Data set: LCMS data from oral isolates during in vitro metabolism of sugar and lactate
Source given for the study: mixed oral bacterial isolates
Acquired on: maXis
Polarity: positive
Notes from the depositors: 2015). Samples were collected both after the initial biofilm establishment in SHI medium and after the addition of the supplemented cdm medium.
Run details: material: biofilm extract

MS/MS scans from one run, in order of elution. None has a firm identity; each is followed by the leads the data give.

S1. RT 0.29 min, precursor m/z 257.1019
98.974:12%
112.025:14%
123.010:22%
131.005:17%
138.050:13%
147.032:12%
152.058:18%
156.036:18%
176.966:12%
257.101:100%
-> Best ion formula, uncertain: C11H14N4NaO2+. Another ion of the same compound would help confirm this.

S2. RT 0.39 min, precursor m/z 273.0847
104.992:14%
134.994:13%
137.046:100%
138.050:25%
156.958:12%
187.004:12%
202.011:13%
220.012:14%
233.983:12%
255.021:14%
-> Best ion formula, uncertain: C10H9N8O2+. Another ion of the same compound would help confirm this. Much of the strong signal is not assigned to this ion.

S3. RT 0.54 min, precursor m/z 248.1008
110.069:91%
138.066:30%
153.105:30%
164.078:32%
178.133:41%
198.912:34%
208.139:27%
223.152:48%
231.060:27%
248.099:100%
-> No annotation.

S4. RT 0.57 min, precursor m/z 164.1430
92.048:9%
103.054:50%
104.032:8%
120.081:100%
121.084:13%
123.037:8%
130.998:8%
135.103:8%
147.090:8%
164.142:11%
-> Best ion formula, uncertain: C11H18N+.

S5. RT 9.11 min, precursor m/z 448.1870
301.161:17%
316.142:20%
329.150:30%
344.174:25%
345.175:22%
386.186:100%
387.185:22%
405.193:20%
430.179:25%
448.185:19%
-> Tentative formulas, best first: C25H26N3O5+ 0.30. Losses from the precursor: C5H8O4 to 316.142.

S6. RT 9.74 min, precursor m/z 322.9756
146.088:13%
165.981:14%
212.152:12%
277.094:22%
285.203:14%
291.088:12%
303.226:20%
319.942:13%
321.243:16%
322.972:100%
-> Composition C14H8N2NaS3+; not identified further. Another ion of the same compound would help confirm this.

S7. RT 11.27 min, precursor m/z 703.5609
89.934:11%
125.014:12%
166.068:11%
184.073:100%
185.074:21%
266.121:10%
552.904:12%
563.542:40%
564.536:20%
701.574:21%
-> Best ion formula, uncertain: C39H78N2O6P+. The selected precursor is its M+2 isotope peak.

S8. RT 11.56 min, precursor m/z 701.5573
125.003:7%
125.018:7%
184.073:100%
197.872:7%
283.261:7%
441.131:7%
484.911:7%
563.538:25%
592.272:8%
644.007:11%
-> Probably SM 34:2;O2, C39H77N2O6P, as [M+H]+.

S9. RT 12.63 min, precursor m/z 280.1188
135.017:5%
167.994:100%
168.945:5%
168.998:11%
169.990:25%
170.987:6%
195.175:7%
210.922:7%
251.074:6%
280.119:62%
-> C15H22NS2+; most likely C15H21NS2 as [M+H]+. No structure assigned.
Possible structures for C15H21NS2 [M+H]+ (probability): CCCCCCC(C)Sc1nc2ccccc2s1 (in silico) 0.06; 2-octylsulfanyl-1,3-benzothiazole, CCCCCCCCSc1nc2ccccc2s1 (in silico) 0.06; 2-(2-ethylhexylsulfanyl)-1,3-benzothiazole, CCCCC(CC)CSc1nc2ccccc2s1 0.04; not listed 0.84

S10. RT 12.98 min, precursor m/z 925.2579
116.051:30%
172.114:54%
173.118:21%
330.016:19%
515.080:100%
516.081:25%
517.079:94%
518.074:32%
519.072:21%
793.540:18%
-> Unknown.

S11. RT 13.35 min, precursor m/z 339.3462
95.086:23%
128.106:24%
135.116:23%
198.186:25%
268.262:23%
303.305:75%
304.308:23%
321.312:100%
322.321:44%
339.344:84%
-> A weak lead: FA 22:1 amide, C22H43NO, [M+H]+. The selected precursor is its M+1 isotope peak.

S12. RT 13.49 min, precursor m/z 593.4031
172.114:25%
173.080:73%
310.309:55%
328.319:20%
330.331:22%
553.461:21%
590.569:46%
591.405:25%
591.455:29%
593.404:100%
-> Not annotated.

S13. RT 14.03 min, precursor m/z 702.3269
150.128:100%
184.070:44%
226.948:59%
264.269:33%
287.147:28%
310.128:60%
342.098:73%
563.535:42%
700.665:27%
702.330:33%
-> Low-mass fragments fit 150.128 C10H16N+.

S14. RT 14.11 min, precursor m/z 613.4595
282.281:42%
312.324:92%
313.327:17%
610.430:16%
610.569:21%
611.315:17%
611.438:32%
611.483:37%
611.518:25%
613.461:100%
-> Not annotated.

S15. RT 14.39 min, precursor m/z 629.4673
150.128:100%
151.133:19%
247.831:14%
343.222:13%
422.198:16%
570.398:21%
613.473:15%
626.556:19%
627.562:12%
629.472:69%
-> Low-mass fragments fit 150.128 C10H16N+.
